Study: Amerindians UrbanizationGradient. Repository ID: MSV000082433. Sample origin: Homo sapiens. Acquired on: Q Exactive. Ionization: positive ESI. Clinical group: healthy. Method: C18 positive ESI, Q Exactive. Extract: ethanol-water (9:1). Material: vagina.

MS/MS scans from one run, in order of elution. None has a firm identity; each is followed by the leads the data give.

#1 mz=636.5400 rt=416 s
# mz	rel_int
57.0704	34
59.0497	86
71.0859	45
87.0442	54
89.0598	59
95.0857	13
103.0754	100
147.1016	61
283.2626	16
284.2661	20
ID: Low-mass fragments fit 95.0857 C7H11+, 89.0598 C4H9O2+, 87.0442 C4H7O2+, 71.0859 C5H11+, 59.0497 C3H7O+, 57.0704 C4H9+. Often a marker: 89.0598 (polyethylene glycol unit); isomers are possible. Formula candidates: C35H74NO8+ (86% of fragment height). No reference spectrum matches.

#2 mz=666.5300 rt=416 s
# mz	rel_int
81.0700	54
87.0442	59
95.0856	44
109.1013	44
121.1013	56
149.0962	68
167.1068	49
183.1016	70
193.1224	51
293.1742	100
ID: Likely formula C39H68O7 ([M+NH4]+, ion C39H72NO7+). This scan alone may not settle the call.
Structure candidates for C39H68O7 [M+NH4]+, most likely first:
Uvaricin, CCCCCCCCCCC(OC(C)=O)C1CCC(C2CCC(C(O)CCCCCCCCCCCCC3=CC(C)OC3=O)O2)O1 0.21
CCCCCCCCCCCCC=CCCC(O)C1CCC(C2CCC(CCCCCCC(O)CC3=CC(C)OC3=O)O2)OCO1 0.04
not listed 0.75

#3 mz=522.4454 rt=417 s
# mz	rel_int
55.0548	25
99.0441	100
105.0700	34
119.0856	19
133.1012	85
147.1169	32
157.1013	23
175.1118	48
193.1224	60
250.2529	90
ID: Low-mass fragments fit 157.1013 C12H13+, 147.1169 C11H15+, 119.0856 C9H11+, 105.0700 C8H9+, 55.0548 C4H7+. No formula scored well. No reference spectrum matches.

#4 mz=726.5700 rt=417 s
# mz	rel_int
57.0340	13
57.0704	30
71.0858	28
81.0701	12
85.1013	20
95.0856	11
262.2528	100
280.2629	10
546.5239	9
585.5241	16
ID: Low-mass fragments fit 95.0856 C7H11+, 85.1013 C6H13+, 81.0701 C6H9+, 71.0858 C5H11+, 57.0704 C4H9+, 57.0340 C3H5O+. Formula candidates: C45H76NO6+ (100% of fragment height). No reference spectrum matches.

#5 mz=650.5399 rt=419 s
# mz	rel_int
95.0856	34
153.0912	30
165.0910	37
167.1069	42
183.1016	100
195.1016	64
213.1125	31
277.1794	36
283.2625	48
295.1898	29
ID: Low-mass fragments fit 95.0856 C7H11+. No formula scored well. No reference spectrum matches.

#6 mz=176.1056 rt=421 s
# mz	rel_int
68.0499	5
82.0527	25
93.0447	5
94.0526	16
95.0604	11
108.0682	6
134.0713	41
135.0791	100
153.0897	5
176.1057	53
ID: Low-mass fragments fit 68.0499 C4H6N+. No formula scored well. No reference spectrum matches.

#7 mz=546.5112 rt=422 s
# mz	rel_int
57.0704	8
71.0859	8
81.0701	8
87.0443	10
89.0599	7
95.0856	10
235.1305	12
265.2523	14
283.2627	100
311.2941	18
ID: Low-mass fragments fit 95.0856 C7H11+, 89.0599 C4H9O2+, 87.0443 C4H7O2+, 81.0701 C6H9+, 71.0859 C5H11+, 57.0704 C4H9+. Formula candidates: C32H68NO5+ (84% of fragment height). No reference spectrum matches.

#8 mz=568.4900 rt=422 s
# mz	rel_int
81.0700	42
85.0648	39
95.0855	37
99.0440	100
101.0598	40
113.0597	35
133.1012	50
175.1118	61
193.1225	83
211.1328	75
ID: Low-mass fragments fit 95.0855 C7H11+, 81.0700 C6H9+. Formula candidates: C34H66NO5+ (96% of fragment height). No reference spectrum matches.

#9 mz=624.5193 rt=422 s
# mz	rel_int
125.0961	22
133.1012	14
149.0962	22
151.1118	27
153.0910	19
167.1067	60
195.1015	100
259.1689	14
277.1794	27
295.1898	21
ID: Tentative composition C37H70NO6+.

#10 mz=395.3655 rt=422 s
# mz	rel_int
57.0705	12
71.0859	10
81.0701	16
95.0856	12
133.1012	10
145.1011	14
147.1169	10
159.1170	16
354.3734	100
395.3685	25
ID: Composition C29H47+; not identified further. This scan alone may not settle the call. Much of the strong signal is not assigned to this ion.

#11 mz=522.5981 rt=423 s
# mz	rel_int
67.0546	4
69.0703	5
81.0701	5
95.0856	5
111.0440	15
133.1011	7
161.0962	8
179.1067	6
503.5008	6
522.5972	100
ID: Tentative composition C36H76N+. This scan alone may not settle the call.

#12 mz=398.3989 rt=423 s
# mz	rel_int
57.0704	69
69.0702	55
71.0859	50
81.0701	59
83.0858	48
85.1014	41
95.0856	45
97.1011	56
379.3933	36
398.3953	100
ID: Low-mass fragments fit 97.1011 C7H13+, 95.0856 C7H11+, 85.1014 C6H13+, 83.0858 C6H11+, 81.0701 C6H9+, 71.0859 C5H11+, 69.0702 C5H9+, 57.0704 C4H9+. Formula candidates: C25H52NO2+ (86% of fragment height). Top candidate: [M+H]+ of C25H51NO2. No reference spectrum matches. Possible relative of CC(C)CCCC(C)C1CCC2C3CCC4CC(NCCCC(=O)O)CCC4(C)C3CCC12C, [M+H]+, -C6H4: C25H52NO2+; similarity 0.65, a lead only.

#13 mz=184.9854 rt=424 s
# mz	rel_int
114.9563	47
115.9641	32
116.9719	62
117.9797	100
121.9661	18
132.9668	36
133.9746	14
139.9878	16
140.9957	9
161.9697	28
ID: Likely inorganic or metal-containing ion.

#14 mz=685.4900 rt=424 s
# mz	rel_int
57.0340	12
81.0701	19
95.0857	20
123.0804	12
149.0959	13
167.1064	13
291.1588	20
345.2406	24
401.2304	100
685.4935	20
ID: Low-mass fragments fit 95.0857 C7H11+, 81.0701 C6H9+, 57.0340 C3H5O+. Formula candidates: C37H70N2O7P+ (100% of fragment height). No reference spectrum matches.

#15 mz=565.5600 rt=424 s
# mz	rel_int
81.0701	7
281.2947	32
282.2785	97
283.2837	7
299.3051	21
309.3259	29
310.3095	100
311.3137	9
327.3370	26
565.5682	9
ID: Low-mass fragments fit 81.0701 C6H9+. No formula scored well. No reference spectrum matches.

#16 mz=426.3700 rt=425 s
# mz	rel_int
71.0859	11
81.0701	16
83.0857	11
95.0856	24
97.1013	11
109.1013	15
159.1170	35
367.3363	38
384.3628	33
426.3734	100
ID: Tentative composition C29H48NO+.
Structure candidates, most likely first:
CC(=O)NC1CCC2(C)C(=CC=C3C2CCC2(C)C3CCC2C(C)CCCC(C)C)C1 as [M+H]+ 0.07
CC(=O)NC1CC2C3CCC(C(C)CCCC(C)C)C3(C)CCC2C2(C)CCC(O)CC12O as [M+H-2H2O]+ 0.04
not listed 0.89

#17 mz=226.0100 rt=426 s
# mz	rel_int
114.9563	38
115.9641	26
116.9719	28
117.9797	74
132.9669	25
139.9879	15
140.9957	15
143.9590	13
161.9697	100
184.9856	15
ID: Likely inorganic or metal-containing ion.

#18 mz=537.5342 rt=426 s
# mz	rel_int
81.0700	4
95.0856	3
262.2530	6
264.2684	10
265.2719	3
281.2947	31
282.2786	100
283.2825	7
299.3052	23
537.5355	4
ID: Tentative composition C34H69N2O2+.
Structure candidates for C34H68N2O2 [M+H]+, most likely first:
N-[2-(hexadecanoylamino)ethyl]hexadecanamide, CCCCCCCCCCCCCCCC(=O)NCCNC(=O)CCCCCCCCCCCCCCC 0.26
N-(2-aminoethyl)-N-hexadecanoylhexadecanamide, CCCCCCCCCCCCCCCC(=O)N(CCN)C(=O)CCCCCCCCCCCCCCC 0.04
not listed 0.70

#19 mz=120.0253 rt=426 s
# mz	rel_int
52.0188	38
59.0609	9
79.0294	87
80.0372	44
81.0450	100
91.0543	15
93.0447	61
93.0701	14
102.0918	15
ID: No formula scored well. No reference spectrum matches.

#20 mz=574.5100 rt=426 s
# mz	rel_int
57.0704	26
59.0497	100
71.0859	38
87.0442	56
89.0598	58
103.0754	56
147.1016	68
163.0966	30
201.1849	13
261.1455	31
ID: Low-mass fragments fit 89.0598 C4H9O2+, 87.0442 C4H7O2+, 71.0859 C5H11+, 59.0497 C3H7O+, 57.0704 C4H9+. Often a marker: 89.0598 (polyethylene glycol unit); isomers are possible. No formula scored well. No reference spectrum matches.

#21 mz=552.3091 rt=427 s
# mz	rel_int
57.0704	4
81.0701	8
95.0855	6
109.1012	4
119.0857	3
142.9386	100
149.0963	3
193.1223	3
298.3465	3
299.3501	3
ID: Low-mass fragments fit 95.0855 C7H11+, 81.0701 C6H9+. No formula scored well. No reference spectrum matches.

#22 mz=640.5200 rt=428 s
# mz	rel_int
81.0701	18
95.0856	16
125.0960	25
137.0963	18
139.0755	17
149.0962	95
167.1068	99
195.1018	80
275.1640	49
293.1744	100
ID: Low-mass fragments fit 95.0856 C7H11+, 81.0701 C6H9+. No formula scored well. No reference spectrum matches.

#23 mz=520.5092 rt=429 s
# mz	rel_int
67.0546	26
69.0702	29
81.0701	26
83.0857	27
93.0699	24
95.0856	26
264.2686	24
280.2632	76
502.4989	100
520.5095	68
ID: Precursor loses H2O to 502.4989. Likely formula C34H67NO3 ([M+H-H2O]+, ion C34H66NO2+).

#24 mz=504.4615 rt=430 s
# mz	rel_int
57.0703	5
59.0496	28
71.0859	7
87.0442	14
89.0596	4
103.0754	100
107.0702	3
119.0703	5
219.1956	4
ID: Low-mass fragments fit 119.0703 C5H11O3+, 87.0442 C4H7O2+, 71.0859 C5H11+, 59.0496 C3H7O+, 57.0703 C4H9+. Formula candidates: C29H62NO5+ (93% of fragment height). Top candidate: [M+NH4]+ of C29H58O5. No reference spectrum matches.

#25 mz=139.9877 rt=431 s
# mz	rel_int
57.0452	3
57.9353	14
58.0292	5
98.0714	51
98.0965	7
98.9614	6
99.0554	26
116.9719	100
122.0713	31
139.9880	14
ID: Likely inorganic or metal-containing ion. This scan alone may not settle the call.

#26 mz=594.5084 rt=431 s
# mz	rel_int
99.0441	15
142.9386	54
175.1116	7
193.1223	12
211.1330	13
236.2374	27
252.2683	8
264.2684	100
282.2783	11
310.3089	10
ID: Tentative composition C36H68NO5+. This scan alone may not settle the call.

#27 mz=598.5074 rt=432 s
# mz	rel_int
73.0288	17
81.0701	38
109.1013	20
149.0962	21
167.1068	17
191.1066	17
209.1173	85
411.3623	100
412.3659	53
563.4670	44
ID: Tentative composition C35H68NO6+.

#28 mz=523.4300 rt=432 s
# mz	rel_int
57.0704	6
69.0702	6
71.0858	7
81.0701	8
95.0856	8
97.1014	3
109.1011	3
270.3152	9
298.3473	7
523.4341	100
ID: Low-mass fragments fit 109.1011 C8H13+, 97.1014 C7H13+, 95.0856 C7H11+, 81.0701 C6H9+, 71.0858 C5H11+, 69.0702 C5H9+, 57.0704 C4H9+. No formula scored well. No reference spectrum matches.

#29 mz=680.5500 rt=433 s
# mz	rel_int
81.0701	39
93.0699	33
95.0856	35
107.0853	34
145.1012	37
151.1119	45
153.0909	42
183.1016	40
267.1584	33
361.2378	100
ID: Low-mass fragments fit 145.1012 C11H13+, 107.0853 C8H11+, 95.0856 C7H11+, 93.0699 C7H9+, 81.0701 C6H9+. Formula candidates: C40H74NO7+ (100% of fragment height). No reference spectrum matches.

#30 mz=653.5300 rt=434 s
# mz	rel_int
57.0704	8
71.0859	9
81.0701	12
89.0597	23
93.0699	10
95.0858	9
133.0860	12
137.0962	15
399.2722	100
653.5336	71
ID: Low-mass fragments fit 95.0858 C7H11+, 93.0699 C7H9+, 89.0597 C4H9O2+, 81.0701 C6H9+, 71.0859 C5H11+, 57.0704 C4H9+. Often a marker: 89.0597 (polyethylene glycol unit); isomers are possible. Formula candidates: C34H73N2O9+ (96% of fragment height). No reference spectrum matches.

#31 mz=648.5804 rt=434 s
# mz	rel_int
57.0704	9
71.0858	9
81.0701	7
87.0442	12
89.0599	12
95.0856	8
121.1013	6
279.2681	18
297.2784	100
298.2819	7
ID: Low-mass fragments fit 95.0856 C7H11+, 89.0599 C4H9O2+, 87.0442 C4H7O2+, 81.0701 C6H9+, 71.0858 C5H11+, 57.0704 C4H9+. No formula scored well. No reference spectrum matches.

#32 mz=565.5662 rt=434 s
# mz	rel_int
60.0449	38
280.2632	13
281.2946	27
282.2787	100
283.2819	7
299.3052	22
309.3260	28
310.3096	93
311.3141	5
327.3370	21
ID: Likely N-[2-(hexadecanoylamino)ethyl]octadecanamide, CCCCCCCCCCCCCCCCCC(=O)NCCNC(=O)CCCCCCCCCCCCCCC or a close isomer (C36H72N2O2, [M+H]+).
Structure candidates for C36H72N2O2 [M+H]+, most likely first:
N-[2-(hexadecanoylamino)ethyl]octadecanamide, CCCCCCCCCCCCCCCCCC(=O)NCCNC(=O)CCCCCCCCCCCCCCC 0.72
not listed 0.28

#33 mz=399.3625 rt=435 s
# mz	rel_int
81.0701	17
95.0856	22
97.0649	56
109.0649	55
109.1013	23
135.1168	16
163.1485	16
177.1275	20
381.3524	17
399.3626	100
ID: Precursor loses H2O to 381.3524. Tentatively campest-4-en-3-one, CC(C)C(C)CCC(C)C1CCC2C3CCC4=CC(=O)CCC4(C)C3CCC12C (C28H46O, [M+H]+). Likely class: Steroids and steroid derivatives.
Structure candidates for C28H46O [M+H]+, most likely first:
campest-4-en-3-one, CC(C)C(C)CCC(C)C1CCC2C3CCC4=CC(=O)CCC4(C)C3CCC12C 0.67
CCC(C)CCCC(C)C1CCC2C3CCC4=CC(=O)CCC4(C)C3CCC12C 0.03
not listed 0.30

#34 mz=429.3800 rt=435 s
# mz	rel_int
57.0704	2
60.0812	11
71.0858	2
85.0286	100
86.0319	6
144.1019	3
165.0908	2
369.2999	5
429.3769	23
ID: Low-mass fragments fit 85.0286 C4H5O2+, 60.0812 C3H10N+. Often a marker: 85.0286 (the acylcarnitine marker); isomers are possible. Formula candidates: C23H49N4O3+ (87% of fragment height). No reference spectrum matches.
